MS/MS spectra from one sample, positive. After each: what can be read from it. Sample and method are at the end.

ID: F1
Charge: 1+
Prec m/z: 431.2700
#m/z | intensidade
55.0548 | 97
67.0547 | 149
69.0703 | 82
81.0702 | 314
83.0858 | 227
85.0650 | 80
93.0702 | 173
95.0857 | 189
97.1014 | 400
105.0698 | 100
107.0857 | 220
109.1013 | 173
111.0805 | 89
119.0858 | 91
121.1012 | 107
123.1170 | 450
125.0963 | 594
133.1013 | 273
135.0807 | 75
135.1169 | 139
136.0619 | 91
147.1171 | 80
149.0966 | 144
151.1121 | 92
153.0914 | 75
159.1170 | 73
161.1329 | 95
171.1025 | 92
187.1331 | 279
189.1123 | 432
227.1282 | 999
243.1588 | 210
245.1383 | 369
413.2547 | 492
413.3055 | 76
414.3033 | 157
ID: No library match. No confident formula. Fragments with one fitting formula: 133.1013 C10H13+, 123.1170 C9H15+, 107.0857 C8H11+, 97.1014 C7H13+, 95.0857 C7H11+, 93.0702 C7H9+, 83.0858 C6H11+, 81.0702 C6H9+. Elutes at 4.4 min.

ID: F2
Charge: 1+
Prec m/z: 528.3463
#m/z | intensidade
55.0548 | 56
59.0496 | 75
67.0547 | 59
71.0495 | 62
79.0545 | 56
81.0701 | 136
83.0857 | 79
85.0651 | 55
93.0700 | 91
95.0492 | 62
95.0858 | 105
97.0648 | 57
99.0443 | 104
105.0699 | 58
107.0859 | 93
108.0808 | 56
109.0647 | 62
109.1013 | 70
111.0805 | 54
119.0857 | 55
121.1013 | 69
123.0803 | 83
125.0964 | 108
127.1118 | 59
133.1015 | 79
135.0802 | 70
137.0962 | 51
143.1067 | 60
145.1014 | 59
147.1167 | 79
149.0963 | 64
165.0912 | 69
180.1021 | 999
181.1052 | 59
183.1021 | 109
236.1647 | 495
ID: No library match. Tentative formulas, best first: C35H46NO3+ (100% of fragment height). Fragments with one fitting formula: 147.1167 C11H15+, 133.1015 C10H13+, 107.0859 C8H11+, 95.0858 C7H11+, 93.0700 C7H9+, 83.0857 C6H11+, 81.0701 C6H9+, 59.0496 C3H7O+. Elutes at 4.5 min.

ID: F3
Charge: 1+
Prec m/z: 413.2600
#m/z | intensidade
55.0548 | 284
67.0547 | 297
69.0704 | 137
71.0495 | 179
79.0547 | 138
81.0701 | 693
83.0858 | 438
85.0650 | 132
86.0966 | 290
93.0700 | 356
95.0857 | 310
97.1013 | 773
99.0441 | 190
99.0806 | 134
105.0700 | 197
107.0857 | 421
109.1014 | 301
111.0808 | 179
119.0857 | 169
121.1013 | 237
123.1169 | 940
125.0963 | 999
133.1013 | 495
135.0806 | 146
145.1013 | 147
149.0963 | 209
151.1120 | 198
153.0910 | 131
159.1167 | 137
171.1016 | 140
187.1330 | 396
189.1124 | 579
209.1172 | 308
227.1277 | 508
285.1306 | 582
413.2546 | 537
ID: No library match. No confident formula. Fragments with one fitting formula: 133.1013 C10H13+, 123.1169 C9H15+, 107.0857 C8H11+, 97.1013 C7H13+, 95.0857 C7H11+, 93.0700 C7H9+, 83.0858 C6H11+, 81.0701 C6H9+. Elutes at 4.3 min.

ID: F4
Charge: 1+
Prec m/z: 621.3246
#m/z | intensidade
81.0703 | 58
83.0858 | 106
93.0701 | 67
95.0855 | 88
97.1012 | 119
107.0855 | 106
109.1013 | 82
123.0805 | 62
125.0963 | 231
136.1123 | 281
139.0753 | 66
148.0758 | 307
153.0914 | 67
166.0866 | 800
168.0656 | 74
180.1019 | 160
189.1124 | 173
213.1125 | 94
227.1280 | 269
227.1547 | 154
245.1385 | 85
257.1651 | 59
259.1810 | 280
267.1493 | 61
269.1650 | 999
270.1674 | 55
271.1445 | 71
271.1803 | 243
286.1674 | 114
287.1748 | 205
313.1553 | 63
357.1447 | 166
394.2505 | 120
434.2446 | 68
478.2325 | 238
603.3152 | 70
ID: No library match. No confident formula. Fragments with one fitting formula: 136.1123 C9H14N+, 109.1013 C8H13+, 107.0855 C8H11+, 97.1012 C7H13+, 95.0855 C7H11+, 93.0701 C7H9+, 83.0858 C6H11+, 81.0703 C6H9+. Elutes at 4.3 min.

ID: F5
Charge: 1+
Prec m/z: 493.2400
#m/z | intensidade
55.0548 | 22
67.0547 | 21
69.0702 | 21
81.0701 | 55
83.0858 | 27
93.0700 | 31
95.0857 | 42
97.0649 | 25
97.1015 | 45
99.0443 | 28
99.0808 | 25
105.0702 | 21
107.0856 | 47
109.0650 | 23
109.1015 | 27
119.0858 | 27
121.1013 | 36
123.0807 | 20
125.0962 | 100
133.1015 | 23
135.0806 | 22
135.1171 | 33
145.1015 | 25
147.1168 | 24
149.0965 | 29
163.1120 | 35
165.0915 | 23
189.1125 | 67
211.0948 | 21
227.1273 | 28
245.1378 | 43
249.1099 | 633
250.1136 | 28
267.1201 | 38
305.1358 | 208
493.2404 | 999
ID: Ion C24H38NaO9+, likely [M+Na]+ of C24H38O9; structure open. Estimated probability 0.84. Elutes at 4.4 min.

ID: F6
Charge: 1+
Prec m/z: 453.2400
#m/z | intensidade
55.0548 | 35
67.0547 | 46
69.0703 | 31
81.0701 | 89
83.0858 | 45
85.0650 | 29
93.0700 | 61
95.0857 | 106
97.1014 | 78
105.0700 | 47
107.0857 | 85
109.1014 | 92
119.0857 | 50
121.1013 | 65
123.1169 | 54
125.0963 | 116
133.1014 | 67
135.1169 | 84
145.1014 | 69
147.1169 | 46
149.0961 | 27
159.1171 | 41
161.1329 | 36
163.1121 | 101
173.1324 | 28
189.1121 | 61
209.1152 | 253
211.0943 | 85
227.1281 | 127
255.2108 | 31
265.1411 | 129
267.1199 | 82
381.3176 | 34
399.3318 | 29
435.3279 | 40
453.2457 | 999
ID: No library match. No confident formula. Fragments with one fitting formula: 145.1014 C11H13+, 135.1169 C10H15+, 133.1014 C10H13+, 109.1014 C8H13+, 107.0857 C8H11+, 97.1014 C7H13+, 95.0857 C7H11+, 81.0701 C6H9+. Elutes at 4.3 min.

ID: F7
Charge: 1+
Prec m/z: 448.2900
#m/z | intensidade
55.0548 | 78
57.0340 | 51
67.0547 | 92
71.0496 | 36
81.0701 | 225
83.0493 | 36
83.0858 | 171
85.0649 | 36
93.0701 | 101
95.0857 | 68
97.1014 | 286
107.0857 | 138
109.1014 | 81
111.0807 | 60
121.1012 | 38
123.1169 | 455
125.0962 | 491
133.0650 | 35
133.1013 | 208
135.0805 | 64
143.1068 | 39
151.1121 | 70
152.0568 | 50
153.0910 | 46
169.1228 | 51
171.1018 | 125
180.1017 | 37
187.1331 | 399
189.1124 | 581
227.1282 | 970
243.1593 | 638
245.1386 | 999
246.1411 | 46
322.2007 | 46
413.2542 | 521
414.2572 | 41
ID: Ion formula probably C22H42NO8+. Elutes at 4.3 min.

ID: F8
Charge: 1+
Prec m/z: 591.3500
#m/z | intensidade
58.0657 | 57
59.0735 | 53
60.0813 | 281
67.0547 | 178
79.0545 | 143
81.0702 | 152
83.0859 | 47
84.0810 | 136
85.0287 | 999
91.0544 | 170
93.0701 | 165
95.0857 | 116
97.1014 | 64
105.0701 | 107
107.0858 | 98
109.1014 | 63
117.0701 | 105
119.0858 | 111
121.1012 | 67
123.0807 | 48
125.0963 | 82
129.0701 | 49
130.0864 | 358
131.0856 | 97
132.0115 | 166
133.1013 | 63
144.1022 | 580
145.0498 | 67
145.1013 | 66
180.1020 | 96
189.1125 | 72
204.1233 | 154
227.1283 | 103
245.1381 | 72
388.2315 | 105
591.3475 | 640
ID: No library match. No confident formula. Fragments with one fitting formula: 93.0701 C7H9+, 91.0544 C7H7+, 85.0287 C4H5O2+, 84.0810 C5H10N+, 81.0702 C6H9+, 79.0545 C6H7+, 67.0547 C5H7+, 60.0813 C3H10N+. Commonly read as 91.0544 (benzyl or tropylium), 85.0287 (the acylcarnitine marker), though other structures fit. Elutes at 4.4 min.

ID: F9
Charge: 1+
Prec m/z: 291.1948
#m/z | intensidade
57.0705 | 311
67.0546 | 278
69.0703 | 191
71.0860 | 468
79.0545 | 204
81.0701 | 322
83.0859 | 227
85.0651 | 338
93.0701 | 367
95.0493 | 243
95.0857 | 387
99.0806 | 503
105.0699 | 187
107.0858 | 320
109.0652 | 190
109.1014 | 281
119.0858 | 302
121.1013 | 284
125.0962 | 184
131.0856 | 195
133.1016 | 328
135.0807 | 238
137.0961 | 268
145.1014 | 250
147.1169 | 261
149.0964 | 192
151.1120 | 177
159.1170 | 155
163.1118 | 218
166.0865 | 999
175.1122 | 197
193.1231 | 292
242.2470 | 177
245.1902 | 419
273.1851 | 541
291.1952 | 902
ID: Ion formula C18H27O3+; adduct and structure open. Estimated probability 1.00. Elutes at 4.5 min.

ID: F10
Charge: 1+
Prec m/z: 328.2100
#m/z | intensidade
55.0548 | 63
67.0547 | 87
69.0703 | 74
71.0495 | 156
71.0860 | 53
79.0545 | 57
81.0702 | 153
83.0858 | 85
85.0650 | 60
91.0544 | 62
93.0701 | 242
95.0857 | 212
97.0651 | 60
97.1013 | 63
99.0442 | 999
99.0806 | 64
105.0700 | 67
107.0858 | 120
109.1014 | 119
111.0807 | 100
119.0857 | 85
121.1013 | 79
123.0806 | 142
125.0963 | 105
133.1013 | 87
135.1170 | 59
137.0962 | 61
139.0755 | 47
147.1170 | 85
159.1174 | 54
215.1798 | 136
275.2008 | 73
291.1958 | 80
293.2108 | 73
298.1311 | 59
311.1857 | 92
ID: Ion formula probably C17H30NO5+. A better scan would help confirm this. Estimated probability 0.76. Elutes at 4.5 min.

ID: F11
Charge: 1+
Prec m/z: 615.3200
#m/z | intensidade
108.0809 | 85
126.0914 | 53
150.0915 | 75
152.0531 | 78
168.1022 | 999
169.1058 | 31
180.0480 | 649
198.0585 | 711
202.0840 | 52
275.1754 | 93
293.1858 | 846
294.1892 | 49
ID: Ion C33H44N4NaO6+, likely [M+Na]+ of C33H44N4O6; structure open. A better scan would help confirm this. Estimated probability 0.80. Elutes at 4.4 min.
Chance of each structure for C33H44N4O6 [M+Na]+: 0.10 C=CC1=C(C)C(Cc2[nH]c(CC3=C(CCC(=O)O)C(C)C(=CC4NC(=O)C(C)C4CC)N3)c(CCC(=O)O)c2C)NC1=O; 0.90 not listed

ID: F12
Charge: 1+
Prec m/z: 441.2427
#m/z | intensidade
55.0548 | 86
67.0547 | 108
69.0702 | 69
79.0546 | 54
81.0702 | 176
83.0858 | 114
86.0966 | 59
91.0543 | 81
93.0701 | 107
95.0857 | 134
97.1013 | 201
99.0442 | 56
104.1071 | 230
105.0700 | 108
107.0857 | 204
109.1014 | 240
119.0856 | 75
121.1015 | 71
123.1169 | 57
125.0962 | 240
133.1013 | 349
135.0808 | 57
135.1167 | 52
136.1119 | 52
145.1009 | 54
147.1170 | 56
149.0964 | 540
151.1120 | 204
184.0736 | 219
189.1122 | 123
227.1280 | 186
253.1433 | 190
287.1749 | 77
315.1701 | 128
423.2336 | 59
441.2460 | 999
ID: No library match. Tentative formulas, best first: C22H37N2O5S+ (96% of fragment height); C18H37N2O10+ (95% of fragment height). Mass differences fit H2O to 423.2336. Fragments with one fitting formula: 133.1013 C10H13+, 109.1014 C8H13+, 107.0857 C8H11+, 104.1071 C5H14NO+, 97.1013 C7H13+, 95.0857 C7H11+, 83.0858 C6H11+, 81.0702 C6H9+. Commonly read as 104.1071 (choline), though other structures fit. Elutes at 4.4 min.

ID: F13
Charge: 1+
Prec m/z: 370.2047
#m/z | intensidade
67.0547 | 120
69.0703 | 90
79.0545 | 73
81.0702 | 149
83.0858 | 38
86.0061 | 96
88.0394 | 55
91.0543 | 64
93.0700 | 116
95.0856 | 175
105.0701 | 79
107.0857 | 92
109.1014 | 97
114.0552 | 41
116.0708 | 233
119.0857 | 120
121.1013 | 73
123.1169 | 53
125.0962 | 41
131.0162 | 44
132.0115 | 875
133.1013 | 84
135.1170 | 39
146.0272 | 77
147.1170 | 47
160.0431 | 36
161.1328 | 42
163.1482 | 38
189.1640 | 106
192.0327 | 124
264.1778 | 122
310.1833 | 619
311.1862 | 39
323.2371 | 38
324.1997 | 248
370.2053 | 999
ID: Ion C19H32NO4S+, likely [M+H]+ of C19H31NO4S; structure open. Class: Carboxylic acids and derivatives. Estimated probability 0.88. Elutes at 4.4 min.

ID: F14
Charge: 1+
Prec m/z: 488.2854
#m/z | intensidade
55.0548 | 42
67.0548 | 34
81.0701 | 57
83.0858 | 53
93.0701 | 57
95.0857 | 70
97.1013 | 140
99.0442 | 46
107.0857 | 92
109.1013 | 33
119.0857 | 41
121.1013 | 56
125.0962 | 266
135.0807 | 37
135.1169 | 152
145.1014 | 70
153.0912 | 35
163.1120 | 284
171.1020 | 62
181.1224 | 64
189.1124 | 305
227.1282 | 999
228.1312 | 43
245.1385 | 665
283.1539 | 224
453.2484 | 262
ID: Ion C24H42NO9+, likely [M+NH4]+ of C24H38O9; structure open. This ion alone may not settle the call. Estimated probability 0.72. Elutes at 4.4 min.

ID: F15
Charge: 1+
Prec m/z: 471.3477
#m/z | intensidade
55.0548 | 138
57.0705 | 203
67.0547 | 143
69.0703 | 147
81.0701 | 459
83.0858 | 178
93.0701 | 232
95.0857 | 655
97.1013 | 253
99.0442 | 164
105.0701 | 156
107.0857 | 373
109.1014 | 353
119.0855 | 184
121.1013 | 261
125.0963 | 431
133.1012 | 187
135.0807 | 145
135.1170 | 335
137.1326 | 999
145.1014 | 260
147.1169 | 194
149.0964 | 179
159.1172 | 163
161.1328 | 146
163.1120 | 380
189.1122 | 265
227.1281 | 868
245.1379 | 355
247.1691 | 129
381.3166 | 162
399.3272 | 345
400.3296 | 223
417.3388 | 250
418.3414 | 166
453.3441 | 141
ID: Ion formula C30H47O4+; adduct and structure open. A better scan would help confirm this. Estimated probability 0.96. Elutes at 4.3 min.

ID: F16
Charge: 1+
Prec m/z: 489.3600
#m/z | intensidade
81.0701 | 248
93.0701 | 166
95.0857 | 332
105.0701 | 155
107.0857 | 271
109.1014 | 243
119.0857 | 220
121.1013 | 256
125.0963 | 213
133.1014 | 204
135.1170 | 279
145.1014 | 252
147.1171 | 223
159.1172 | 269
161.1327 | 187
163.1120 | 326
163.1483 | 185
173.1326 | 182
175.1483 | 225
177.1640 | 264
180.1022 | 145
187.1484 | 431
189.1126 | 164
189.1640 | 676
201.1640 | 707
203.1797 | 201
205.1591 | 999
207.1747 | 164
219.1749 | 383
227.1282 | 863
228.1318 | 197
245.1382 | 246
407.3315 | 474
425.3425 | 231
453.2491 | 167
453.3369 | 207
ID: Likely euscaphic acid, CC1CCC2(C(=O)O)CCC3(C)C(=CCC4C5(C)CC(O)C(O)C(C)(C)C5CCC43C)C2C1(C)O or a close isomer (C30H48O5, [M+H]+). Class: Prenol lipids. Estimated probability 0.89. Elutes at 4.5 min.
Chance of each structure for C30H48O5 [M+H]+: 0.47 euscaphic acid, CC1CCC2(C(=O)O)CCC3(C)C(=CCC4C5(C)CC(O)C(O)C(C)(C)C5CCC43C)C2C1(C)O; 0.07 arjunic acid, CC1(C)CCC2(C(=O)O)CCC3(C)C(=CCC4C5(C)CC(O)C(O)C(C)(C)C5CCC43C)C2C1O; 0.04 CC(C(=O)O)C1(O)CCC2C3=CCC4C5(C)CC(O)C(O)C(C)(C)C5CCC4(C)C3(C)CCC21C; 0.04 CC1(C)CCC2(C(=O)O)CCC3(C)C(=CCC4C5(C)CC(O)C(O)C(C)(C)C5CCC43C)C2(O)C1; 0.38 not listed

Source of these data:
Organism or sample type: Homo sapiens
Instrument: Q Exactive
Extract: ethanol-water (9:1)
Material: feces
Method: C18 positive ESI, Q Exactive
Clinical group: healthy
Project: Amerindians UrbanizationGradient
Keywords: feces, urine, skin, urban
